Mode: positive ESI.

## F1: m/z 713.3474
# DOMINANT, above 30% of base peak
120.0804 [C8H10N+] / 417.1757 / 231.1121 [C13H15N2O2+] / 86.0965 [C5H12N+]
# INTERMEDIATE, 5-30%
187.1434 [C9H19N2O2+] / 346.1390 [C17H20N3O5+] / 334.1377 / 249.1229 [C13H17N2O3+] / 187.0707 [C7H11N2O4+] / 399.1653 / 435.1859 [C20H27N4O7+] / 221.1272 [C12H17N2O2+] / 215.1384 [C10H19N2O3+] / 197.1275 [C10H17N2O2+] / 255.1339 / 364.1484 / 279.1695 [C15H23N2O3+] / 390.1653 [C19H24N3O6+]
# MINOR, below 5%
344.1958 / 316.2022 / 502.2622 / 67.8880
Ion formula probably C35H49N6O10+. Estimated probability 0.68. tR 751 s.

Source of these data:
Organism: Planococcus maritimus
Instrument: Q Exactive Plus
Preparation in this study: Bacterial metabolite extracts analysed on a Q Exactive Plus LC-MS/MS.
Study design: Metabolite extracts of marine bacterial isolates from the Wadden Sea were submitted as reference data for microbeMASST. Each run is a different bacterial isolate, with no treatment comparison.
Material: bacterial metabolite extract
Setting: Wadden Sea isolate
Data set: microbeMASST submission MPI Bremen
Keywords: Bacteria, Metabolite extract
